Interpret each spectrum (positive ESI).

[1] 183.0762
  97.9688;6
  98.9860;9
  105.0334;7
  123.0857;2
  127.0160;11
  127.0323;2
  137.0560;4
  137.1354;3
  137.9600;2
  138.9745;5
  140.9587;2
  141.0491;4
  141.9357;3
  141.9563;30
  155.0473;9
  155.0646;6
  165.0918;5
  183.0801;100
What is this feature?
Ion formula probably C6H16O4P+. This spectrum alone may not be enough to confirm it. Elutes at 17.0 min.

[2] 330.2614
  81.0713;3
  115.0390;24 (C5H7O3+)
  123.1174;20 (C9H15+)
  158.0432;6
  173.0450;11
  190.0708;39
  221.1517;5
  230.1032;23
  241.1939;5 (C18H25+ loss of H11NO4)
  256.1130;5
  259.2111;9
  272.2644;3
  274.1300;44
  276.1999;6
  277.2173;100 (C18H29O2+ loss of 2 H2O + NH3)
  294.2357;3
  295.2281;14 (C18H31O3+ loss of H2O + NH3)
  312.1787;15
Which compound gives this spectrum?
Ion C18H36NO4+, likely [M+NH4]+ of C18H32O4; structure open. (p = 0.82). Elutes at 17.0 min.

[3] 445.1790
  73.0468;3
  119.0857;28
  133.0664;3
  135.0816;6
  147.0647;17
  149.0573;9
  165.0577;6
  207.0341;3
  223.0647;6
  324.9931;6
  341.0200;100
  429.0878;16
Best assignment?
Reads as siloxane background ion. (p = 0.95). Elutes at 17.5 min.

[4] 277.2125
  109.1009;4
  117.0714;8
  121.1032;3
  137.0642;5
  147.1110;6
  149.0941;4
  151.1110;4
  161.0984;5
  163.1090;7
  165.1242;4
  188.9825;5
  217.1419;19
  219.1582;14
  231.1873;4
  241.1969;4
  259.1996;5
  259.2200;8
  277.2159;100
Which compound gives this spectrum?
Not annotated. Elutes at 18.0 min.

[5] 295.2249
  120.0844;5
  133.0998;5
  135.1193;4
  139.0796;4
  145.0943;4
  147.1167;4
  149.1317;4
  151.1104;8
  157.0859;5 (C8H13O3+)
  161.1327;9 (C12H17+)
  163.1086;5
  179.1422;6 (C12H19O+)
  221.1563;6 (C14H21O2+ loss of C4H10O)
  241.1925;6
  259.2066;18 (C18H27O+ loss of 2 H2O)
  277.1823;11
  277.2170;100 (C18H29O2+ loss of H2O)
  295.2269;47 (precursor)
Identity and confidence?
Ion C18H31O3+, likely [M+H]+ of C18H30O3; structure open. (p = 0.87). Elutes at 18.0 min.

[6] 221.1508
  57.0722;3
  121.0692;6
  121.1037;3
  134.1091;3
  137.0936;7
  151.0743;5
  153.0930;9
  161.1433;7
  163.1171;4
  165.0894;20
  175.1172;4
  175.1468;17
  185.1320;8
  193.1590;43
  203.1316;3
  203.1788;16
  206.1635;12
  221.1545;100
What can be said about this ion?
The ion is C14H21O2+. This scan alone may not settle the call. Elutes at 18.1 min.

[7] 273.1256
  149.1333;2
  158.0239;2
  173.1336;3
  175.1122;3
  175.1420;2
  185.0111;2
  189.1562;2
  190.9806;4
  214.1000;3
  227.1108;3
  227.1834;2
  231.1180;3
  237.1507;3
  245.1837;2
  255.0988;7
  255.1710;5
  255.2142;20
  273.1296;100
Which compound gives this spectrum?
Precursor loses HCl to 237.1507, C2H2O to 231.1180. By mass alone: 173.1336 C13H17+, 149.1333 C11H17+. Elutes at 18.1 min.

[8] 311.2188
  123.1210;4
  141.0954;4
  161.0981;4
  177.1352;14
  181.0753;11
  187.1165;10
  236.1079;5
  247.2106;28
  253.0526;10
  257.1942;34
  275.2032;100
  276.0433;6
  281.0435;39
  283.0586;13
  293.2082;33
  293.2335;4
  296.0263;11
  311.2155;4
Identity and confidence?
Ion formula probably C18H31O4+. Elutes at 18.1 min.

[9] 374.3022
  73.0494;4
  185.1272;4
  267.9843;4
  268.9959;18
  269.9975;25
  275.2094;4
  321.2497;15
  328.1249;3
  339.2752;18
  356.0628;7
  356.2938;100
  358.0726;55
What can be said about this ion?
The ion is C24H40NO2+. This scan alone may not settle the call. Elutes at 18.1 min.

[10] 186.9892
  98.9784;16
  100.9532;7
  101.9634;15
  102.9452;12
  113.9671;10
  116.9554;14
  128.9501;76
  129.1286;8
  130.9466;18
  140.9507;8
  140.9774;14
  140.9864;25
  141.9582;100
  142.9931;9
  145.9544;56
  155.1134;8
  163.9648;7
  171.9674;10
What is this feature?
Reads as inorganic or metal-containing ion. (p = 0.80). Elutes at 18.1 min.

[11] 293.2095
  107.0850;3
  131.0860;5 (C10H11+)
  145.1080;4
  173.1312;5
  175.1083;5
  177.1306;4
  181.1328;4
  229.1940;6 (C17H25+ loss of CH2O2 + H2O)
  233.1532;3
  239.1772;8
  247.2004;4
  257.1883;13 (C18H25O+ loss of 2 H2O)
  275.1675;8
  275.1996;100 (C18H27O2+ loss of H2O)
  275.2331;5
  293.2116;81 (precursor)
What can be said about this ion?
Ion C18H29O3+, likely [M+H]+ of C18H28O3; structure open. (p = 0.87). Elutes at 18.1 min.

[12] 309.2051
  145.1036;4
  171.1060;6
  177.0865;4
  193.1245;9 (C12H17O2+)
  217.1271;7
  219.1362;9
  221.1544;11 (C14H21O2+ loss of C4H8O2)
  221.1720;7
  227.1801;5 (C17H23+ loss of CH6O4)
  237.1470;6 (C14H21O3+ loss of C4H8O)
  245.1390;4
  249.1889;4
  255.1766;11 (C18H23O+ loss of 3 H2O)
  255.1872;6
  263.2116;7
  273.1855;39 (C18H25O2+ loss of 2 H2O)
  291.1993;64 (C18H27O3+ loss of H2O)
  309.2059;100 (precursor)
What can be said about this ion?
Ion C18H29O4+, likely [M+H]+ of C18H28O4; structure open. (p = 0.80). Elutes at 18.1 min.
Possible structures for C18H28O4 [M+H]+ (probability): CC1(CCC(=O)O)C(=O)CCC2C1CCC1(C)C(O)CCC21, p=0.19; 9-J1-PhytoP, CCC1C(=O)C=CC1C=CC(O)CCCCCCCC(=O)O, p=0.04; something else, p=0.77

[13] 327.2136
  98.9870;13
  125.0986;13
  131.0890;17
  151.1182;28
  165.0853;8
  174.9906;6
  193.1251;7 (C12H17O2+)
  209.1174;7 (C12H17O3+)
  223.1464;9
  245.1886;25 (C17H25O+ loss of CH6O4)
  250.9875;10
  263.1968;11
  273.1859;22 (C18H25O2+ loss of 3 H2O)
  291.1996;100 (C18H27O3+ loss of 2 H2O)
  309.1450;9
  309.1859;13
  309.2005;10
  309.2182;11
Which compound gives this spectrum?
Ion formula probably C18H31O5+. (p = 0.60). Elutes at 18.1 min.

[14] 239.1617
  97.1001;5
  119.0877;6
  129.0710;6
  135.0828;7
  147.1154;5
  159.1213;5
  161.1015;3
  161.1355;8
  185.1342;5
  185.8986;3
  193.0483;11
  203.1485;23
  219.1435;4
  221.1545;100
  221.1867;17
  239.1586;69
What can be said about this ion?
Tentative formulas, best first: C14H23O3+ 0.85. If right, neutral C14H22O3, [M+H]+. Assuming C14H23O3+: fragment formulas: 221.1545 C14H21O2+, 185.1342 C14H17+, 129.0710 C10H9+, 97.1001 C7H13+. Precursor loses H2O to 221.1545. Elutes at 18.1 min.

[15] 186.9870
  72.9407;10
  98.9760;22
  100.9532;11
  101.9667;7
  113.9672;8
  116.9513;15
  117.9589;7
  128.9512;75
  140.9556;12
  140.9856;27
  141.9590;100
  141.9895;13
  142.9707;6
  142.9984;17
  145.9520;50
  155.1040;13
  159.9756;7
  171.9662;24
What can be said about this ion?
Reads as inorganic or metal-containing ion. (p = 0.80). Elutes at 18.2 min.

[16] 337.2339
  109.1031;4 (C8H13+)
  123.1195;4
  135.1188;3 (C10H15+)
  175.1499;3 (C13H19+)
  187.1495;3 (C14H19+)
  201.1677;4
  205.1230;3 (C13H17O2+)
  217.1633;2
  219.1777;2
  247.1736;7
  255.2165;9
  273.2206;8 (C19H29O+ loss of CH2O2 + H2O)
  283.2116;5
  291.2298;7
  301.2188;35 (C20H29O2+ loss of 2 H2O)
  319.1153;3
  319.2305;45 (C20H31O3+ loss of H2O)
  337.2348;100 (precursor)
Annotation?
Ion C20H33O4+, likely [M+H]+ of C20H32O4; structure open. (p = 0.82). Elutes at 18.2 min.

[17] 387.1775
  105.0705;100 (C8H9+)
  119.0515;5
  121.0652;10 (C8H9O+)
  129.0549;4 (C6H9O3+)
  147.0627;5
  351.2383;3
  369.2391;20
  387.1827;34 (precursor)
What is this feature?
Ion C22H27O6+, likely [M+H]+ of C22H26O6; structure open. (p = 0.88). Elutes at 18.2 min.
Possible structures for C22H26O6 [M+H]+ (probability): Cc1ccc(C2OC3COC(c4ccc(C)cc4)OC3C(C(O)CO)O2)cc1, p=0.51; Cc1ccc(C2OCC(C3OC(c4ccc(C)cc4)OC3C(O)CO)O2)cc1, p=0.05; Cc1ccc(C2OCC(C(O)C(O)C3COC(c4ccc(C)cc4)O3)O2)cc1, p=0.04; something else, p=0.40

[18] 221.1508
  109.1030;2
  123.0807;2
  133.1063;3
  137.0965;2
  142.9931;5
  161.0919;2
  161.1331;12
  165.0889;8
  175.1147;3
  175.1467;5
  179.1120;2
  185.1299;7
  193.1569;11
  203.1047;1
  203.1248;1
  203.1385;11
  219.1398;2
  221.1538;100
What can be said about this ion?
The ion is C14H21O2+. This scan alone may not settle the call. Elutes at 18.2 min.

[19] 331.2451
  113.0950;3
  147.1192;4
  157.1205;7
  161.1314;5 (C12H17+)
  165.1274;7 (C11H17O+)
  167.1093;9
  171.1146;3
  183.1390;5 (C11H19O2+)
  185.1151;14
  211.1349;11
  259.2147;10
  277.2165;39 (C18H29O2+ loss of 3 H2O)
  277.2419;3
  285.1481;3
  295.2284;100 (C18H31O3+ loss of 2 H2O)
  313.2350;5
Which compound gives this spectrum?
Ion C18H35O5+, likely [M+H]+ of C18H34O5; structure open. This scan alone may not settle the call. (p = 0.74). Elutes at 18.2 min.

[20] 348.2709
  113.0589;21 (C6H9O2+)
  151.1066;3
  165.1314;14
  171.0996;8
  175.1445;7
  183.1393;7 (C11H19O2+)
  211.1476;24
  277.2219;35
  295.2253;100 (C18H31O3+ loss of 2 H2O + NH3)
  313.2312;7
  331.2441;14
Which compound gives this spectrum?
Ion formula probably C18H38NO5+. Another ion of the same compound would help confirm this. (p = 0.67). Elutes at 18.2 min.

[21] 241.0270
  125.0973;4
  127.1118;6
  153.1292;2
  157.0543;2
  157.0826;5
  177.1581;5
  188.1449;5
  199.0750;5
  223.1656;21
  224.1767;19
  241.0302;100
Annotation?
The ion is C12H10NaO2S+. Another ion of the same compound would help confirm this. Elutes at 18.3 min.

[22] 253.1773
  105.0382;12
  119.0871;10 (C9H11+)
  123.0841;10
  141.0535;22 (C7H9O3+)
  165.0583;12
  175.1502;14 (C13H19+ loss of C2H6O3)
  189.1632;40 (C14H21+ loss of CH2O2 + H2O)
  193.1586;30 (C13H21O+ loss of C2H4O2)
  197.1163;22 (C11H17O3+ loss of C4H8)
  199.1484;14 (C15H19+ loss of 3 H2O)
  207.1676;11
  207.1805;16
  211.1523;12
  217.1581;22 (C15H21O+ loss of 2 H2O)
  217.1952;19
  235.1371;72
  235.1679;100 (C15H23O2+ loss of H2O)
  235.1986;20
What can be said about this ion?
Ion formula probably C15H25O3+. (p = 0.88). Elutes at 18.3 min.

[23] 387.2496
  105.0718;10 (C8H9+)
  155.0886;7
  169.1150;5
  225.1663;4 (C17H21+)
  239.0574;6
  293.1853;4
  299.1974;7
  311.1988;14 (C21H27O2+ loss of C3H8O2)
  311.2158;13
  333.2167;6
  341.1592;4
  351.2335;4
  351.2629;3
  351.2802;4
  369.2443;100 (C24H33O3+ loss of H2O)
  369.2805;7
  369.2990;3
  387.2520;64 (precursor)
Annotation?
Ion C24H35O4+, likely [M+H]+ of C24H34O4; structure open. This scan alone may not settle the call. (p = 0.75). Elutes at 18.3 min.

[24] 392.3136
  215.1805;4
  292.0443;4
  321.2577;9 (C24H33+ loss of H9NO3)
  339.2705;21 (C24H35O+ loss of 2 H2O + NH3)
  356.2936;100 (C24H38NO+ loss of 2 H2O)
  374.3014;11
Best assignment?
Ion formula probably C24H42NO3+. Another ion of the same compound would help confirm this. (p = 0.60). Elutes at 18.3 min.

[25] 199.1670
  55.0585;6
  69.0725;38
  71.0518;5
  111.0420;13
  111.1171;100 (C8H15+ loss of C4H8O2)
  129.0293;4
  135.1123;4
  153.1343;16
  155.0837;6
  157.0692;18
  157.9711;4
  157.9795;9
  158.0693;3
  176.0939;4
  199.1689;48 (precursor)
Best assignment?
Ion formula probably C12H23O2+. This scan alone may not settle the call. (p = 0.85). Elutes at 18.3 min.
Possible structures (probability): 1-Octen-3-yl butyrate, C=CC(CCCCC)OC(=O)CCC as [M+H]+, p=0.10; CC(C)C(=O)OCC(C)(C)C(O)C(C)C as [M+H-H2O]+, p=0.03; something else, p=0.87

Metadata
MS platform: TripleTOF 5600
Preparation in this study: Cell-free supernatant lyophilized, extracted with cold acetone, resuspended in water:acetonitrile 95:5. Phenyl-Hexyl nanoLC, TripleTOF 5600+ ESI positive, data-dependent acquisition.
Run type: medium control
Treatment: 1 M NaCl (optimal)
Method: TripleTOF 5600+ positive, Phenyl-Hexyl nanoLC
Material: culture medium
Dataset: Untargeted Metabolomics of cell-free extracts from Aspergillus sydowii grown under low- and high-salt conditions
